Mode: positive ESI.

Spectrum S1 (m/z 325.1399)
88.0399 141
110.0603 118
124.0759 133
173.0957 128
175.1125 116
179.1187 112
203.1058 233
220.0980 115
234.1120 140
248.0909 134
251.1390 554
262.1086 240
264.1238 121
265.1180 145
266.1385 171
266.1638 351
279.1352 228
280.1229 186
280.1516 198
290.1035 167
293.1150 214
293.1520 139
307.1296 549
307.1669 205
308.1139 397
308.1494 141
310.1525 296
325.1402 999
Ion formula probably C15H21N2O6+. Retention time: 3.7 min.
Annotated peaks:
325.1402 precursor
308.1139 C15H18NO6+ (NH3 lost)
307.1296 C15H19N2O5+ (H2O lost)
293.1150 C14H17N2O5+ (CH4O lost)
290.1035 C15H16NO5+ (H2O + NH3 lost)
279.1352 C14H19N2O4+ (CH2O2 lost)
266.1385 C14H20NO4+ (CHNO2 lost)
264.1238 C14H18NO4+ (CH3NO2 lost)
262.1086 C14H16NO4+ (CH5NO2 lost)
251.1390 C13H19N2O3+ (C2H2O3 lost)
220.0980 C12H14NO3+
179.1187 C10H15N2O+
175.1125 C12H15O+
173.0957 C12H13O+
124.0759 C7H10NO+
110.0603 C6H8NO+
88.0399 C3H6NO2+

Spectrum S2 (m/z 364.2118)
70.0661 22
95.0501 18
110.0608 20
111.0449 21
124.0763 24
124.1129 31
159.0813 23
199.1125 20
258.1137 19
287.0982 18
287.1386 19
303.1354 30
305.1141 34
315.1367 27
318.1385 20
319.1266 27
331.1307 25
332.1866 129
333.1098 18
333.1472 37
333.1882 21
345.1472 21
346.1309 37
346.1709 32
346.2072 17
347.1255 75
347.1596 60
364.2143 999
Ion formula probably C20H30NO5+. A better scan would help confirm this. Retention time: 3.8 min.

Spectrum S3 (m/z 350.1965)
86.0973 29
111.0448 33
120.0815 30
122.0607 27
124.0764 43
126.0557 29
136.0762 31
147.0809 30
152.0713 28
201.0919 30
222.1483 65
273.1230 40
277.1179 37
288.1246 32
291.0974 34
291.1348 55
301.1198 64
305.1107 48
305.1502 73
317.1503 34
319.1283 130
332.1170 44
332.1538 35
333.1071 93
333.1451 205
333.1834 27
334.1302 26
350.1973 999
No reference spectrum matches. Formula: undetermined. Low-mass fragments fit 152.0713 C8H10NO2+, 136.0762 C8H10NO+, 126.0557 C6H8NO2+, 124.0764 C7H10NO+, 122.0607 C7H8NO+, 120.0815 C8H10N+, 111.0448 C6H7O2+, 86.0973 C5H12N+. Possible markers: 136.0762 (tyrosine immonium). Retention time: 3.7 min.

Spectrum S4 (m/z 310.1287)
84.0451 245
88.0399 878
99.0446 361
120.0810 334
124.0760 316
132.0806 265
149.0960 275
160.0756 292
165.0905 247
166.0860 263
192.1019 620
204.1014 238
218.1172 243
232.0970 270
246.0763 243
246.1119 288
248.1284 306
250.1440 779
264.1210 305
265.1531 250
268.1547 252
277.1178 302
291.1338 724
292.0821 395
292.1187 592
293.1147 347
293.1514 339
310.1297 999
Ion formula C15H20NO6+; adduct and structure open. A better scan would help confirm this. Retention time: 3.8 min.
Annotated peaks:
310.1297 precursor
292.1187 C15H18NO5+ (H2O lost)
248.1284 C14H18NO3+ (CH2O3 lost)
246.0763 C13H12NO4+ (C2H8O2 lost)
232.0970 C13H14NO3+ (C2H6O3 lost)
192.1019 C11H14NO2+
166.0860 C9H12NO2+
160.0756 C10H10NO+
149.0960 C10H13O+
132.0806 C9H10N+
124.0760 C7H10NO+
120.0810 C8H10N+
99.0446 C5H7O2+
88.0399 C3H6NO2+
84.0451 C4H6NO+

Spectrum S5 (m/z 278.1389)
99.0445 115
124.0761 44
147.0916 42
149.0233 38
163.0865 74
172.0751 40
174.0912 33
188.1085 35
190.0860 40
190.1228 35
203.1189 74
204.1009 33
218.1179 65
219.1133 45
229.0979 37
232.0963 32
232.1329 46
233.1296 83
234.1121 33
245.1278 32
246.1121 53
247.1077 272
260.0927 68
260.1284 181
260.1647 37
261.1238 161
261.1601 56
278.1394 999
Likely formula C15H19NO4 ([M+H]+, ion C15H20NO4+). Retention time: 3.7 min.

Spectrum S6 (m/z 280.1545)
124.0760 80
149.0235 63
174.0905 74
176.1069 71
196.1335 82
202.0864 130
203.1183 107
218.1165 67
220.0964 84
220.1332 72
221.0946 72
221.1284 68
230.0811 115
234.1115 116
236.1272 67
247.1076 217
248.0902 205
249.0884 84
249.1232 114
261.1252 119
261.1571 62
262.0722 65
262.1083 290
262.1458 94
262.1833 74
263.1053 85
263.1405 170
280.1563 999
Ion formula probably C15H22NO4+. Retention time: 3.7 min.

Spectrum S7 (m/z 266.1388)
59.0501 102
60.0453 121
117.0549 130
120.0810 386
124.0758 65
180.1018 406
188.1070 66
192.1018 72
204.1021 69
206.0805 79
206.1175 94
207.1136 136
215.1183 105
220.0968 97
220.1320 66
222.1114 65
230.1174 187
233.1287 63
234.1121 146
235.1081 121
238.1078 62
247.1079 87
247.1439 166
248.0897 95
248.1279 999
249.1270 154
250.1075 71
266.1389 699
Ion formula C14H20NO4+; adduct and structure open. Retention time: 3.8 min.

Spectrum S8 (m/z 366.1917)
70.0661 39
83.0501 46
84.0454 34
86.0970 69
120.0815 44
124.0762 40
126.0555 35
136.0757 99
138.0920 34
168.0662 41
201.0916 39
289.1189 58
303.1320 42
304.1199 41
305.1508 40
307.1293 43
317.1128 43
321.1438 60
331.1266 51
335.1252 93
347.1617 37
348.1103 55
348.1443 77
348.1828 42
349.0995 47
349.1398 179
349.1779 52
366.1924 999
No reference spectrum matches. Formula: undetermined. Mass differences fit H2O to 348.1828. Low-mass fragments fit 168.0662 C8H10NO3+, 138.0920 C8H12NO+, 126.0555 C6H8NO2+, 124.0762 C7H10NO+, 120.0815 C8H10N+, 86.0970 C5H12N+. Possible markers: 120.0815 (phenylalanine immonium), 86.0970 (leucine or isoleucine immonium). Retention time: 3.7 min.

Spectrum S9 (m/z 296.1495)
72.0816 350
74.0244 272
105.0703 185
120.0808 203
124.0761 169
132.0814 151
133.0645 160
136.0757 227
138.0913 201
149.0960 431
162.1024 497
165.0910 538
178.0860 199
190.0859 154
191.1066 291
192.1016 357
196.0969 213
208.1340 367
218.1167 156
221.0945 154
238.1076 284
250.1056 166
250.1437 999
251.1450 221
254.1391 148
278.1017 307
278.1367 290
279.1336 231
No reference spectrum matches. Formula: undetermined. Mass differences fit C2H2O to 254.1391, CH2O2 to 250.1437. Low-mass fragments fit 132.0814 C9H10N+, 124.0761 C7H10NO+, 120.0808 C8H10N+, 105.0703 C8H9+, 74.0244 C2H4NO2+, 72.0816 C4H10N+. Possible markers: 120.0808 (phenylalanine immonium). Retention time: 3.8 min.

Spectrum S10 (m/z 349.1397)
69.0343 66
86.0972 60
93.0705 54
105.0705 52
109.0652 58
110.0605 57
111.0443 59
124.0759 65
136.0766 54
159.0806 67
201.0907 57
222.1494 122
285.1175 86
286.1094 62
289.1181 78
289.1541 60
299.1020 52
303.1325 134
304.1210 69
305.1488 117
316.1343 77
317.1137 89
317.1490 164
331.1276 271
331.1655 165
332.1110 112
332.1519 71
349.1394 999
Ion formula C17H21N2O6+; adduct and structure open. A better scan would help confirm this. Retention time: 3.7 min.

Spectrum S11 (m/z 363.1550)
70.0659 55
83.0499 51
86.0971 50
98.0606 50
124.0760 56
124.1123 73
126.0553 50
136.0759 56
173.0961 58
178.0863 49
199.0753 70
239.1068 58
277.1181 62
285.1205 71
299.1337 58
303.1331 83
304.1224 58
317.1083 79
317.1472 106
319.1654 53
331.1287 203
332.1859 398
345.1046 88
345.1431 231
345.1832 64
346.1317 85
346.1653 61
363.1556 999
Ion formula probably C18H23N2O6+. A better scan would help confirm this. Retention time: 3.8 min.
Annotated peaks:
363.1556 precursor
331.1287 C17H19N2O5+ (CH4O lost)
319.1654 C17H23N2O4+ (CO2 lost)
285.1205 C13H19NO6+•
277.1181 C14H17N2O4+ (C4H6O2 lost)
239.1068 C16H15O2+
199.0753 C13H11O2+
178.0863 C10H12NO2+
173.0961 C12H13O+
136.0759 C8H10NO+
126.0553 C6H8NO2+
124.1123 C8H14N+
124.0760 C7H10NO+
98.0606 C5H8NO+
86.0971 C5H12N+
83.0499 C5H7O+
70.0659 C4H8N+

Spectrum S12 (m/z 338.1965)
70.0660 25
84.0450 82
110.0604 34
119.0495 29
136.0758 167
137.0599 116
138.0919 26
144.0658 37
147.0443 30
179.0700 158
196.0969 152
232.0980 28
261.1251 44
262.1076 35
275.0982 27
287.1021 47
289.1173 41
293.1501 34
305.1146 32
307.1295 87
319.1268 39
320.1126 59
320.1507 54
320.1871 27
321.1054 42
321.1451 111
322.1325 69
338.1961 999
Likely formula C18H27NO5 ([M+H]+, ion C18H28NO5+). Retention time: 3.7 min.
Annotated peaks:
338.1961 precursor
320.1871 C18H26NO4+ (H2O lost)
196.0969 C10H14NO3+
179.0700 C10H11O3+
147.0443 C9H7O2+
144.0658 C6H10NO3+
138.0919 C8H12NO+
137.0599 C8H9O2+
136.0758 C8H10NO+
119.0495 C8H7O+
110.0604 C6H8NO+
84.0450 C4H6NO+
70.0660 C4H8N+

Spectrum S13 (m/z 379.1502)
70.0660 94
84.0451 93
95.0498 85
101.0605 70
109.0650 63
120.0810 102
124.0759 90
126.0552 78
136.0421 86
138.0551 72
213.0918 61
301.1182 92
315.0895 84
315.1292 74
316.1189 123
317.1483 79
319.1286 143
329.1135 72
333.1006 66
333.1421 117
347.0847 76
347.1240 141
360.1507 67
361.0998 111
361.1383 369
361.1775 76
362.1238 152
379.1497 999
Ion formula probably C18H23N2O7+. This spectrum alone may not be enough to confirm it. Retention time: 3.7 min.
Annotated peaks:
379.1497 precursor
362.1238 C18H20NO7+ (NH3 lost)
347.1240 C17H19N2O6+ (CH4O lost)
329.1135 C17H17N2O5+ (CH6O2 lost)
319.1286 C16H19N2O5+ (C2H4O2 lost)
316.1189 C17H18NO5+ (CH5NO2 lost)
301.1182 C16H17N2O4+ (C2H6O3 lost)
213.0918 C14H13O2+
138.0551 C7H8NO2+
126.0552 C6H8NO2+
124.0759 C7H10NO+
120.0810 C8H10N+
109.0650 C7H9O+
101.0605 C5H9O2+
95.0498 C6H7O+
84.0451 C4H6NO+
70.0660 C4H8N+

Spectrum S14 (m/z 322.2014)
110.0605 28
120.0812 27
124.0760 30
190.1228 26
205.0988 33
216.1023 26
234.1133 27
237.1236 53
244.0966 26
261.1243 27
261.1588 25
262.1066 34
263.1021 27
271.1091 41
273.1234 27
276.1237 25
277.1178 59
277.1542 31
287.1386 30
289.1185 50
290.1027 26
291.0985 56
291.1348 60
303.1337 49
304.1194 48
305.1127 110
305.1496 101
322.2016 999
Ion formula probably C18H28NO4+. A better scan would help confirm this. Retention time: 3.8 min.

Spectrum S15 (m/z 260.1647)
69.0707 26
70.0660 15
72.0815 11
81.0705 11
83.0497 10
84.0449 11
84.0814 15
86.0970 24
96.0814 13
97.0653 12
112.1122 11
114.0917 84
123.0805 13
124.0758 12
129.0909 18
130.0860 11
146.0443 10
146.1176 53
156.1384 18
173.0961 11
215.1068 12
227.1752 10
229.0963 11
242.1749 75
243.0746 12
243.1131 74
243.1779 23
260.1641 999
Ion formula C16H22NO2+; adduct and structure open. A better scan would help confirm this. Retention time: 3.7 min.
Annotated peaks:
260.1641 precursor
215.1068 C14H15O2+ (C2H7N lost)
173.0961 C12H13O+ (C4H9NO lost)
156.1384 C9H18NO+
146.1176 C7H16NO2+
130.0860 C6H12NO2+
129.0909 C7H13O2+
124.0758 C7H10NO+
114.0917 C6H12NO+
112.1122 C7H14N+
97.0653 C6H9O+
96.0814 C6H10N+
86.0970 C5H12N+
84.0814 C5H10N+
84.0449 C4H6NO+
83.0497 C5H7O+
81.0705 C6H9+
72.0815 C4H10N+
70.0660 C4H8N+
69.0707 C5H9+

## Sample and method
Source given for the study: environmental samples
Sample: material: algae extract 15% in marine DOM; method: laboratory 12; extract: PPL solid-phase extraction
Dataset: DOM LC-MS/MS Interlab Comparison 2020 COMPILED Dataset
